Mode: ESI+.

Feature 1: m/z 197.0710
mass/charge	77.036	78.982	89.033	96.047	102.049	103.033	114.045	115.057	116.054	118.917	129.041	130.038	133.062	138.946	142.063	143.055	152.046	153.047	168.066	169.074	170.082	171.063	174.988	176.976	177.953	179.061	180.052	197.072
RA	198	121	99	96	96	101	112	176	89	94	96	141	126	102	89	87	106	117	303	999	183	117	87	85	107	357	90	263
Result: Composition C12H9N2O+; not identified further. Much of the strong signal is not assigned to this ion. RT 4.6 min.

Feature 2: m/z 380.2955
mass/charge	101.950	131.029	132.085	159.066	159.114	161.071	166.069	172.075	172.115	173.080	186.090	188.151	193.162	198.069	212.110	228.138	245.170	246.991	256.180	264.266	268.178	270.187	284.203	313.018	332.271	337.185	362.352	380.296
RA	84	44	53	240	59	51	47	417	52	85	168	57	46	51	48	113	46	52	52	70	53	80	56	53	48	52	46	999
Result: Tentative composition C26H38NO+. A better scan would help confirm this. RT 8.3 min.

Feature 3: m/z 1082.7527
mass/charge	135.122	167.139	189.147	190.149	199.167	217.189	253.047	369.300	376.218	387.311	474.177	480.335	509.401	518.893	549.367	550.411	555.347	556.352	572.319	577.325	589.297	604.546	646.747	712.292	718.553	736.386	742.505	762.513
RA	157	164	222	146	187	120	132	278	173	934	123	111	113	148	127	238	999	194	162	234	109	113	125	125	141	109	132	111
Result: Composition C56H108NO18+; not identified further. This ion alone may not settle the call. Much of the strong signal is not assigned to this ion. RT 8.3 min.

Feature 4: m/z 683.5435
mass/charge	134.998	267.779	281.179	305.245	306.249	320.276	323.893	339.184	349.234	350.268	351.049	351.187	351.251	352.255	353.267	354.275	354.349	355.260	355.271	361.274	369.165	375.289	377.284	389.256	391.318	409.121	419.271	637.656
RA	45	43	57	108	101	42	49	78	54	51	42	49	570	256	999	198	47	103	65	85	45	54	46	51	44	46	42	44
ann	-	-	-	-	-	-	-	-	-	-	-	-	-	-	-	-	-	-	-	C23H37O3+	-	-	-	C20H37O7+	C23H44NaO3+	-	-	-
Result: Composition C38H76NaO8+; not identified further. A better scan would help confirm this. Confidence 0.93. RT 8.5 min.

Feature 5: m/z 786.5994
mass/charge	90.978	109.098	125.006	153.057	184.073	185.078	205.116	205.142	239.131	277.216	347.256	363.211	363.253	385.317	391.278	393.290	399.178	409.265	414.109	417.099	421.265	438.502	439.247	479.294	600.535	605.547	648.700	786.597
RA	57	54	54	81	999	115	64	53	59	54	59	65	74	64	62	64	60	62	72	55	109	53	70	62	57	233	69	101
ann	-	-	-	-	C5H15NO4P+	-	-	C10H21O4+	-	C18H29O2+	C22H35O3+	-	C22H35O4+	-	-	-	-	-	-	-	-	C30H64N+	C20H40O8P+	-	C39H70NO3+	C39H73O4+	-	C44H85NO8P+ (precursor)
Result: Tentative composition C44H85NO8P+. Class: Glycerophospholipids. Confidence 0.82. RT 8.8 min.

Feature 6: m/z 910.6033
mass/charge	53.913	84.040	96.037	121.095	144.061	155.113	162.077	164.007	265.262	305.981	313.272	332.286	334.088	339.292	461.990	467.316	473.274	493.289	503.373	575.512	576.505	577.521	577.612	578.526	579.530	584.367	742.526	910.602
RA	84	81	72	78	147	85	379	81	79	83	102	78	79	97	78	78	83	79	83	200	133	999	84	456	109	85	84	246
ann	-	-	-	-	-	-	C6H12NO4+	-	-	-	C19H37O3+	-	-	-	-	C30H43O4+	C24H41O9+	-	-	C34H72O4P+	-	C37H69O4+	-	-	-	-	-	C46H89NO14P+ (precursor)
Result: Tentative composition C46H89NO14P+. Confidence 0.57. RT 9.1 min.
Candidates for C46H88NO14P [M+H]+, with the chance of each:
- CCCCCCC=CCCCCCCCCCC(=O)OCC(COP(=O)(O)OCC(CO)OC1OC(CO)C(O)C(O)C1N)OC(=O)CCCCCCCCCCCCCCC, p=13%
- something else, p=87%

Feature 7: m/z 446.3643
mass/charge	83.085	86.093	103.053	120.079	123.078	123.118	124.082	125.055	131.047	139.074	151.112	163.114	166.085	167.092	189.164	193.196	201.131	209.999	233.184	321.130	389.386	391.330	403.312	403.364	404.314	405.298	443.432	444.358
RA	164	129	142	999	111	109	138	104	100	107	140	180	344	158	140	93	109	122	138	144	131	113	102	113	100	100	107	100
ann	C6H11+	-	C8H7+	C8H10N+	-	C9H15+	-	-	-	C8H11O2+	C10H15O+	-	C9H12NO2+	-	C14H21+	C14H25+	-	-	-	-	-	-	-	-	C25H42NO3+ loss of C3H6	-	-	-
Result: Ion C28H48NO3+, likely [M+H]+ of C28H47NO3; structure open. Class: Carboxylic acids and derivatives. Confidence 0.81. RT 10.1 min.
Candidates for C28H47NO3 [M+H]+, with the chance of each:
- 2-(nonadecanoylamino)-3-phenylpropanoic acid, CCCCCCCCCCCCCCCCCCC(=O)NC(Cc1ccccc1)C(=O)O (in silico), p=10%
- methyl (2S)-2-(octadecanoylamino)-3-phenylpropanoate, CCCCCCCCCCCCCCCCCC(=O)NC(Cc1ccccc1)C(=O)OC (in silico), p=3%
- something else, p=87%

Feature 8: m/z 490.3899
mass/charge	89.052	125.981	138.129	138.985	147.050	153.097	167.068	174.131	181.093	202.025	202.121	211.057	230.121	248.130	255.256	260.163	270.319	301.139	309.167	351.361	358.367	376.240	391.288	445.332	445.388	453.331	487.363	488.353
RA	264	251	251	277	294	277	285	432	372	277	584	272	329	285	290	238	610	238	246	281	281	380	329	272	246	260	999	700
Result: Tentative composition C30H52NO4+. RT 10.1 min.

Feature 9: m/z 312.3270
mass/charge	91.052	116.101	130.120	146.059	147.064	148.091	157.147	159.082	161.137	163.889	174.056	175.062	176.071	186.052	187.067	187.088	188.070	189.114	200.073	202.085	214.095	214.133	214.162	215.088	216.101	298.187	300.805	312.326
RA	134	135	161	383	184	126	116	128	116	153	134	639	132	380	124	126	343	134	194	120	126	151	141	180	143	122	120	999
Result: Tentative composition C20H42NO+. A better scan would help confirm this. Much of the strong signal is not assigned to this ion. RT 10.2 min.

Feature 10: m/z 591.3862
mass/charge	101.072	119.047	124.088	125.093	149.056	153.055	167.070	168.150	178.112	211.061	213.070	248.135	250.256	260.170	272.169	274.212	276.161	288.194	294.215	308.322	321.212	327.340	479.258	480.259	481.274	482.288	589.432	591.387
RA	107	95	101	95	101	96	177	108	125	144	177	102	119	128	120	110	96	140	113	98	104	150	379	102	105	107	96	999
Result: Low-mass fragments fit 101.072 C4H9N2O+. RT 10.4 min.

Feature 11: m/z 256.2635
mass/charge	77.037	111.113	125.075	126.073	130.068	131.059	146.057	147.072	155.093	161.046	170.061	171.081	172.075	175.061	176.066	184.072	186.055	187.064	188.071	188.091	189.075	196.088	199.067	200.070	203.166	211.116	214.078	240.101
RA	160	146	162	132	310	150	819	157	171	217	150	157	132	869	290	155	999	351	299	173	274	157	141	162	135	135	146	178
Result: Not annotated. RT 10.6 min.

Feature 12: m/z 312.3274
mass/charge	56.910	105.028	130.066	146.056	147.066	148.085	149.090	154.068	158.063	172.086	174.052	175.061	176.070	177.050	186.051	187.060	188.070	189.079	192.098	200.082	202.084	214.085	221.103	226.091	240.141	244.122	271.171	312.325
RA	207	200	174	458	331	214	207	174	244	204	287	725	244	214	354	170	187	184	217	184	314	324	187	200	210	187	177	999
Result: Tentative composition C20H42NO+. A better scan would help confirm this. Much of the strong signal is not assigned to this ion. RT 10.8 min.

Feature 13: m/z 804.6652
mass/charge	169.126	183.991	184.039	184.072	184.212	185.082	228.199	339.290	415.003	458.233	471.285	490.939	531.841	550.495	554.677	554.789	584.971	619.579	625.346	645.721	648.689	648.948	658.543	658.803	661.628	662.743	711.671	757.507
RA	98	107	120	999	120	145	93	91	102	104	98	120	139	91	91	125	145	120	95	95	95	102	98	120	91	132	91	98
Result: Tentative composition C45H92N2O7P+. RT 13.4 min.

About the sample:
Source: Pseudomonas aeruginosa
MS platform: maXis
Treatment: bicarbonate
Strain: PA14
Dataset: Bicarbonate and Pseudomonas 3D
MassIVE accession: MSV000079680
